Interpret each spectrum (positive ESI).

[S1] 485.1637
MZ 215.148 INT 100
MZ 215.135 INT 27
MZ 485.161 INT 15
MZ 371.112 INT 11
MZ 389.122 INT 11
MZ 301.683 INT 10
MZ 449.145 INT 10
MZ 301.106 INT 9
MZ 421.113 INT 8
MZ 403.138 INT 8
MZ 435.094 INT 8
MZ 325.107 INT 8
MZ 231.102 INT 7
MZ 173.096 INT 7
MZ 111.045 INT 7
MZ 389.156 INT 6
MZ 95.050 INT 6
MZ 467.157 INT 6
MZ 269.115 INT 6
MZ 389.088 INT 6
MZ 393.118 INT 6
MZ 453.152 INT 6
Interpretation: Small ions: 111.045 C6H7O2+, 95.050 C6H7O+. RT = 4.2 min

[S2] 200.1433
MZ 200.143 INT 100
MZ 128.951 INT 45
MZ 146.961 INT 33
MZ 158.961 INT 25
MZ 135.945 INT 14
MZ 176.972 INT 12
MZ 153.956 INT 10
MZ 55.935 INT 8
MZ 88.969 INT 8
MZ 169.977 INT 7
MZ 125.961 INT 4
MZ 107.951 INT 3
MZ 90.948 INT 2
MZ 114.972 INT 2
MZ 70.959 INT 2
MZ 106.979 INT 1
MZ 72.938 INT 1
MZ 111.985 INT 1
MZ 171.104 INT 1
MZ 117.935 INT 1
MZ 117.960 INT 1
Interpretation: Likely inorganic or metal-containing ion. RT = 4.0 min

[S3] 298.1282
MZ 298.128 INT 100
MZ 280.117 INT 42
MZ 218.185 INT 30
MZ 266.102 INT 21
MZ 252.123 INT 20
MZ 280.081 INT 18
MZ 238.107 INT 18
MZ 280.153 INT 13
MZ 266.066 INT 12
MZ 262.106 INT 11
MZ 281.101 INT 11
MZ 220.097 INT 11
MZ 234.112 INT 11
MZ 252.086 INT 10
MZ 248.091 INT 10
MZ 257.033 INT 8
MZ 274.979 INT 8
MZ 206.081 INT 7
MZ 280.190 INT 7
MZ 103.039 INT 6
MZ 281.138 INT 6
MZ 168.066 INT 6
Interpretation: The ion is C14H20NO6+. RT = 3.6 min

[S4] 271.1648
MZ 271.166 INT 100 = C13H23N2O4+ precursor
MZ 215.843 INT 98
MZ 98.060 INT 61 = C5H8NO+
MZ 211.144 INT 50 = C11H19N2O2+ (C2H4O2 lost)
MZ 229.118 INT 20 = C10H17N2O4+ (C3H6 lost)
MZ 211.108 INT 16 = C10H15N2O3+ (C3H8O lost)
MZ 253.107 INT 13
MZ 253.120 INT 12
MZ 83.050 INT 10 = C5H7O+
MZ 193.087 INT 10 = C11H13O3+ (C2H10N2O lost)
MZ 235.097 INT 10
MZ 225.091 INT 9
MZ 86.097 INT 8 = C5H12N+
MZ 179.070 INT 8 = C10H11O3+ (C3H12N2O lost)
MZ 254.102 INT 8
MZ 211.097 INT 8 = C11H15O4+ (C2H8N2 lost)
MZ 111.044 INT 8 = C6H7O2+
MZ 142.087 INT 7 = C7H12NO2+
MZ 123.081 INT 7 = C8H11O+
MZ 189.091 INT 7 = C12H13O2+ (CH10N2O2 lost)
MZ 97.065 INT 7 = C6H9O+
MZ 109.065 INT 7 = C7H9O+
Interpretation: The ion is C13H23N2O4+. This ion alone may not settle the call. RT = 3.0 min

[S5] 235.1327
MZ 175.087 INT 100
MZ 235.133 INT 95 = C14H19O3+ precursor
MZ 175.076 INT 71 = C11H11O2+ (C3H8O lost)
MZ 189.091 INT 61 = C12H13O2+ (C2H6O lost)
MZ 217.086 INT 43
MZ 147.081 INT 42 = C10H11O+ (C4H8O2 lost)
MZ 161.096 INT 38 = C11H13O+ (C3H6O2 lost)
MZ 175.111 INT 38 = C12H15O+ (C2H4O2 lost)
MZ 203.082 INT 35
MZ 189.128 INT 33 = C13H17O+ (CH2O2 lost)
MZ 217.122 INT 32 = C14H17O2+ (H2O lost)
MZ 207.102 INT 32 = C12H15O3+ (C2H4 lost)
MZ 119.086 INT 30 = C9H11+
MZ 105.070 INT 22 = C8H9+
MZ 203.071 INT 21
MZ 133.065 INT 19 = C9H9O+
MZ 113.060 INT 19 = C6H9O2+
MZ 161.060 INT 19 = C10H9O2+ (C4H10O lost)
MZ 189.055 INT 19
MZ 193.086 INT 17 = C11H13O3+ (C3H6 lost)
MZ 173.096 INT 15 = C12H13O+ (C2H6O2 lost)
MZ 190.123 INT 14
Interpretation: Ion C14H19O3+, likely [M+H]+ of C14H18O3; structure open. RT = 4.4 min

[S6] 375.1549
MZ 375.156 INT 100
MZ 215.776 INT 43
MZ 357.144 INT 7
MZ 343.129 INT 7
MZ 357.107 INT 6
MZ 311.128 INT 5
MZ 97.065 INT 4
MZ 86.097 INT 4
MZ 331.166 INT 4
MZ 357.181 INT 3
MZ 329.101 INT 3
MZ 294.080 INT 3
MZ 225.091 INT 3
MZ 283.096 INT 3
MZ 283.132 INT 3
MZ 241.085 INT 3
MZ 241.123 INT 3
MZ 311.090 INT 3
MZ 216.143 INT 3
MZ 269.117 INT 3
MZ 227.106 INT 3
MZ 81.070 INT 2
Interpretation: Precursor loses H2O to 357.144, CH4O to 343.129. Small ions: 97.065 C6H9O+, 86.097 C5H12N+, 81.070 C6H9+. RT = 3.3 min

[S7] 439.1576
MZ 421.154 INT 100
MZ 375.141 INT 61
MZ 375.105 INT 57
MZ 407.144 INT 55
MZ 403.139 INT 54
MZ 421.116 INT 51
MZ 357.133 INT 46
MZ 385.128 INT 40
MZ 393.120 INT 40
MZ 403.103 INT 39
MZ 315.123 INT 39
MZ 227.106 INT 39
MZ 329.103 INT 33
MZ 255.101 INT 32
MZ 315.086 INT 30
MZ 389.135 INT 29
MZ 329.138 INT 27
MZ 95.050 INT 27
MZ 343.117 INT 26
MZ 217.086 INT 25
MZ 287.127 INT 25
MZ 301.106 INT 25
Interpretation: Best ion formula, uncertain: C19H28NaO10+. RT = 4.0 min

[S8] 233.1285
MZ 233.128 INT 100 = C13H17N2O2+ precursor
MZ 215.049 INT 7
MZ 120.081 INT 6 = C8H10N+
MZ 220.937 INT 6
MZ 86.097 INT 6 = C5H12N+
MZ 159.080 INT 4 = C11H11O+ (C2H6N2O lost)
MZ 173.096 INT 4 = C12H13O+ (CH4N2O lost)
MZ 162.091 INT 4 = C10H12NO+ (C3H5NO lost)
MZ 147.084 INT 4
MZ 215.106 INT 4
MZ 145.101 INT 4 = C11H13+ (C2H4N2O2 lost)
MZ 205.086 INT 4
MZ 188.107 INT 3 = C12H14NO+ (CH3NO lost)
MZ 187.075 INT 3 = C12H11O2+ (CH6N2 lost)
MZ 187.112 INT 3
MZ 187.148 INT 3
MZ 173.133 INT 3
MZ 155.070 INT 3
MZ 159.117 INT 3 = C12H15+ (CH2N2O2 lost)
MZ 97.065 INT 3 = C6H9O+
MZ 205.122 INT 3
MZ 113.060 INT 3 = C6H9O2+
Interpretation: The ion is C13H17N2O2+. This scan alone may not settle the call. RT = 3.2 min

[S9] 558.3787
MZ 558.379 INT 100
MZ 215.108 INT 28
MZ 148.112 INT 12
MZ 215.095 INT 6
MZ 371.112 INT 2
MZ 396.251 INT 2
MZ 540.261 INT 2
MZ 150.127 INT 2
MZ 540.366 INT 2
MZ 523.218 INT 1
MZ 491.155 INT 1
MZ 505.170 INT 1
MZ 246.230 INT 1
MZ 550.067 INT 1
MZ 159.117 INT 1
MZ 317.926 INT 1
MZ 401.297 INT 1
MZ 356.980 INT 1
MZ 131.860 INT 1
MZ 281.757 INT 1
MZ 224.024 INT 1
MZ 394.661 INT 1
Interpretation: Best ion formula, uncertain: C33H52NO6+. RT = 5.6 min

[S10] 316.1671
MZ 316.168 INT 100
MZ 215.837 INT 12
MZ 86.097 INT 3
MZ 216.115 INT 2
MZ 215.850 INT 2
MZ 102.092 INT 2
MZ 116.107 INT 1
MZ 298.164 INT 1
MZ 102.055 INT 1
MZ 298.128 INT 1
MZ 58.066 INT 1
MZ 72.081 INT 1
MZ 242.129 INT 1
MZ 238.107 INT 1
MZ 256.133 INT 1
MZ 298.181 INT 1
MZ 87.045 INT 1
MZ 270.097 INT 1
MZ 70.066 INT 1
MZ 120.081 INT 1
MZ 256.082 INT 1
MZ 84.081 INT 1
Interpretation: Small ions: 120.081 C8H10N+, 116.107 C6H14NO+, 102.092 C5H12NO+, 102.055 C4H8NO2+, 87.045 C4H7O2+, 86.097 C5H12N+, 84.081 C5H10N+, 72.081 C4H10N+. Commonly read as 86.097 (leucine or isoleucine immonium), though other structures fit. RT = 2.6 min

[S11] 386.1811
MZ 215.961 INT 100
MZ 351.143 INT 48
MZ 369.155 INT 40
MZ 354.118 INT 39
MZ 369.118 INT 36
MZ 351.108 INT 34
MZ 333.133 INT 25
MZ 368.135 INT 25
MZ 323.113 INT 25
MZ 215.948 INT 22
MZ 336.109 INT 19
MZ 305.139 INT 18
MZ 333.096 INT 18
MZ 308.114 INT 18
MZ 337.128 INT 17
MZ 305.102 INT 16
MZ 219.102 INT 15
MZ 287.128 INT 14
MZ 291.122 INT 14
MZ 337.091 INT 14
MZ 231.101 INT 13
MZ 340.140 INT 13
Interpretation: Ion C18H28NO8+, likely [M+NH4]+ of C18H24O8; structure open. RT = 4.7 min

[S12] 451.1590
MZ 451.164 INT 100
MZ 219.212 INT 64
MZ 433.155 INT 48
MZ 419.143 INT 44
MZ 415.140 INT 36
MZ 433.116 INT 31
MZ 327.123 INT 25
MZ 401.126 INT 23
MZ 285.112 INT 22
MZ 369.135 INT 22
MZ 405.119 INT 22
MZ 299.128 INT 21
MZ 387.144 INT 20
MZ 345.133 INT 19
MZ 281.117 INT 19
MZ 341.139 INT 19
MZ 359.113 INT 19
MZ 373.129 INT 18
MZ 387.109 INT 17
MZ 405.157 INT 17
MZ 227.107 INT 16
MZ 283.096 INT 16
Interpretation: Precursor loses 2 H2O to 415.140, C2H6O to 405.119, CH2O2 + H2O to 387.144. RT = 4.5 min

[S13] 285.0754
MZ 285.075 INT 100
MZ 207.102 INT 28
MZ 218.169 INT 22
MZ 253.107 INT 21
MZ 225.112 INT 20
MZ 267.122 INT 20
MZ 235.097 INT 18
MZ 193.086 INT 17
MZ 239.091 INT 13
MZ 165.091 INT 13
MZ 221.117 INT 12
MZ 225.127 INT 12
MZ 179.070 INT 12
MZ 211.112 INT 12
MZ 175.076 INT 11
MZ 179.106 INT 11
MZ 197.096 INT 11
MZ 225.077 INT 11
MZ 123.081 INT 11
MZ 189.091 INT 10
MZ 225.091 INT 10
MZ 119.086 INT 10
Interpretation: Likely calcium adduct ion: CaC10H17N2O5+. RT = 5.4 min

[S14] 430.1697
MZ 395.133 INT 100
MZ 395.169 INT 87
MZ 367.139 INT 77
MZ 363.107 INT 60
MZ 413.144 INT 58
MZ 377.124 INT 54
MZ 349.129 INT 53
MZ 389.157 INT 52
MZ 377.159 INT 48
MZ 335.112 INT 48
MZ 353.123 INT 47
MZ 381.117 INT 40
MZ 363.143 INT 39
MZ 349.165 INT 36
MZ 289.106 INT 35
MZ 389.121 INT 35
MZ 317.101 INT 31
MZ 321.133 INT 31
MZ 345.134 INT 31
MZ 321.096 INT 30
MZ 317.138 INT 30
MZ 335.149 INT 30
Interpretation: The ion is C19H28NO10+. RT = 5.4 min

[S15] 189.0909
MZ 189.091 INT 100 = C12H13O2+ precursor
MZ 171.055 INT 23
MZ 161.096 INT 17 = C11H13O+ (CO lost)
MZ 143.086 INT 9 = C11H11+ (CH2O2 lost)
MZ 145.101 INT 8 = C11H13+ (CO2 lost)
MZ 133.101 INT 7 = C10H13+ (C2O2 lost)
MZ 105.070 INT 6 = C8H9+ (C4H4O2 lost)
MZ 147.080 INT 5 = C10H11O+ (C2H2O lost)
MZ 161.060 INT 5 = C10H9O2+ (C2H4 lost)
MZ 129.070 INT 5 = C10H9+ (C2H4O2 lost)
MZ 133.065 INT 4 = C9H9O+ (C3H4O lost)
MZ 119.086 INT 4 = C9H11+ (C3H2O2 lost)
MZ 171.080 INT 3 = C12H11O+ (H2O lost)
MZ 130.078 INT 3 = C10H10+•
MZ 175.050 INT 3
MZ 91.055 INT 3 = C7H7+ (C5H6O2 lost)
MZ 117.070 INT 3 = C9H9+ (C3H4O2 lost)
MZ 93.070 INT 2 = C7H9+ (C5H4O2 lost)
MZ 147.117 INT 2
MZ 171.117 INT 2
MZ 161.132 INT 2
MZ 83.086 INT 2
Interpretation: The ion is C12H13O2+. RT = 4.7 min

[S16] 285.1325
MZ 235.096 INT 100 = C13H15O4+ (CH6O2 lost)
MZ 207.102 INT 45 = C12H15O3+ (C2H6O3 lost)
MZ 193.086 INT 42 = C11H13O3+ (C3H8O3 lost)
MZ 253.107 INT 41 = C13H17O5+ (CH4O lost)
MZ 111.044 INT 29 = C6H7O2+
MZ 175.075 INT 29 = C11H11O2+
MZ 207.065 INT 29 = C11H11O4+ (C3H10O2 lost)
MZ 189.091 INT 27 = C12H13O2+ (C2H8O4 lost)
MZ 285.131 INT 27 = C14H21O6+ precursor
MZ 225.112 INT 23 = C12H17O4+ (C2H4O2 lost)
MZ 217.907 INT 18
MZ 161.096 INT 16 = C11H13O+
MZ 267.123 INT 15 = C14H19O5+ (H2O lost)
MZ 165.091 INT 14 = C10H13O2+
MZ 217.086 INT 13 = C13H13O3+ (CH8O3 lost)
MZ 179.107 INT 13 = C11H15O2+
MZ 249.112 INT 11 = C14H17O4+ (2 H2O lost)
MZ 239.107 INT 10
MZ 147.081 INT 10 = C10H11O+
MZ 239.092 INT 9 = C12H15O5+ (C2H6O lost)
MZ 179.070 INT 9 = C10H11O3+
MZ 221.118 INT 9 = C13H17O3+ (CH2O2 + H2O lost)
Interpretation: Ion C14H21O6+, likely [M+H]+ of C14H20O6; structure open. RT = 4.7 min

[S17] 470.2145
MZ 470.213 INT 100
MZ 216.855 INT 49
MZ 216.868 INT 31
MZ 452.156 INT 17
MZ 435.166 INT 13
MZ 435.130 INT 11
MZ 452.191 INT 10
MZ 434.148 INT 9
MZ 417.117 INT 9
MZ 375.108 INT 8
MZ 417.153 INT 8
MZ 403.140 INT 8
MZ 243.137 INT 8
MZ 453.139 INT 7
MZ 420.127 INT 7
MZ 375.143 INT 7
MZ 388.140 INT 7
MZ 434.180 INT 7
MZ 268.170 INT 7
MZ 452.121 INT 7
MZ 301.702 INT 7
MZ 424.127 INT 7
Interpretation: Not annotated. RT = 4.0 min

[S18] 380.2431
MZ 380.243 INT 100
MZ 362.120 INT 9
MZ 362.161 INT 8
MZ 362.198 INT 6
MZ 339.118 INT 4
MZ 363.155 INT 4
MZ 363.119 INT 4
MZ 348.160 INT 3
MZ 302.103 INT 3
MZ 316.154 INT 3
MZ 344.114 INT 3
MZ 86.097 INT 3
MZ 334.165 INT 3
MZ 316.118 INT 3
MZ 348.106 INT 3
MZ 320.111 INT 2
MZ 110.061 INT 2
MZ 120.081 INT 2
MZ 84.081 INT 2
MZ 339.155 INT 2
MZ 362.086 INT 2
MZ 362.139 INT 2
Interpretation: Small ions: 120.081 C8H10N+, 110.061 C6H8NO+, 86.097 C5H12N+, 84.081 C5H10N+. Commonly read as 120.081 (phenylalanine immonium), 86.097 (leucine or isoleucine immonium), 84.081 (lysine or pipecolate immonium), though other structures fit. RT = 3.1 min

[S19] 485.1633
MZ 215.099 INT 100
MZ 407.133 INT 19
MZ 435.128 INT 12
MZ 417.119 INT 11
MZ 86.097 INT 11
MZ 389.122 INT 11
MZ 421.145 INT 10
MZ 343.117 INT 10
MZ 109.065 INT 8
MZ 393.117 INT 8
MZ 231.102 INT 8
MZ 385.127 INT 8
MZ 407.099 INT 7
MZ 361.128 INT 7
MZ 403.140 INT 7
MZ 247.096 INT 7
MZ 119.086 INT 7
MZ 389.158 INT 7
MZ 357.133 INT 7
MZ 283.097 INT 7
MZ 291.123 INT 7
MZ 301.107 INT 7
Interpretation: Small ions: 119.086 C9H11+, 109.065 C7H9O+, 86.097 C5H12N+. RT = 5.3 min

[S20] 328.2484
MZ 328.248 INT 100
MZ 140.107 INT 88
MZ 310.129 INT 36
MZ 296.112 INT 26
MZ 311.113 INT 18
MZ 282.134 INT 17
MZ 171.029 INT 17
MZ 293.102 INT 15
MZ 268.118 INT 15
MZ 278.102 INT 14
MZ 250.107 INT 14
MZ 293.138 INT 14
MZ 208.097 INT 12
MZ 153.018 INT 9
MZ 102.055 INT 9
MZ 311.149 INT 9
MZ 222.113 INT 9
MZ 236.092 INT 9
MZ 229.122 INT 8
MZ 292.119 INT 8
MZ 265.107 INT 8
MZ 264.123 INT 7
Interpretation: Small ions: 140.107 C8H14NO+, 102.055 C4H8NO2+. RT = 4.0 min

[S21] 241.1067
MZ 205.170 INT 100
MZ 241.107 INT 53 = C12H17O5+ precursor
MZ 181.086 INT 51 = C10H13O3+ (C2H4O2 lost)
MZ 223.108 INT 42
MZ 223.096 INT 40 = C12H15O4+ (H2O lost)
MZ 114.092 INT 34
MZ 163.075 INT 30 = C10H11O2+ (C2H6O3 lost)
MZ 111.044 INT 29 = C6H7O2+
MZ 195.102 INT 28 = C11H15O3+ (CH2O2 lost)
MZ 177.091 INT 28 = C11H13O2+ (CH2O2 + H2O lost)
MZ 135.081 INT 25 = C9H11O+
MZ 209.081 INT 23 = C11H13O4+ (CH4O lost)
MZ 223.133 INT 19
MZ 205.086 INT 19 = C12H13O3+ (2 H2O lost)
MZ 149.096 INT 14 = C10H13O+ (C2H4O4 lost)
MZ 167.070 INT 14 = C9H11O3+ (C3H6O2 lost)
MZ 224.165 INT 13
MZ 95.086 INT 12 = C7H11+
MZ 208.084 INT 12
MZ 119.086 INT 11 = C9H11+
MZ 121.065 INT 11 = C8H9O+
MZ 139.076 INT 11 = C8H11O2+
Interpretation: Ion C12H17O5+, likely [M+H]+ of C12H16O5; structure open. RT = 3.5 min

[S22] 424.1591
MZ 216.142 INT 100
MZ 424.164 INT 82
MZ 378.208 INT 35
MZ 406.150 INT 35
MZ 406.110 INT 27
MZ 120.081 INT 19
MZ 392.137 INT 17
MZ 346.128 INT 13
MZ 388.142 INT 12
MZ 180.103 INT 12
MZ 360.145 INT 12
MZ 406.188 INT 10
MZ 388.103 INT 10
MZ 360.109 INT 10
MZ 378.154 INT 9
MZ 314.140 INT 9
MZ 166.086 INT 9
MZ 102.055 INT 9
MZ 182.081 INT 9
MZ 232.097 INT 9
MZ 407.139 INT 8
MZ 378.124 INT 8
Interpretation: Precursor loses H2O to 406.150, CH2O2 + H2O to 360.145. Small ions: 120.081 C8H10N+, 102.055 C4H8NO2+. Commonly read as 120.081 (phenylalanine immonium), though other structures fit. RT = 3.3 min

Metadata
Source given for the study: environmental samples
Study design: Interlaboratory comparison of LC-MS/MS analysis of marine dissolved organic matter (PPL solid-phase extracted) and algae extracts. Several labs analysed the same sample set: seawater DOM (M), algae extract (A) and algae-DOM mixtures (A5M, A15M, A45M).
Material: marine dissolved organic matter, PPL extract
Method: laboratory 8
Extract: PPL solid-phase extraction
Title: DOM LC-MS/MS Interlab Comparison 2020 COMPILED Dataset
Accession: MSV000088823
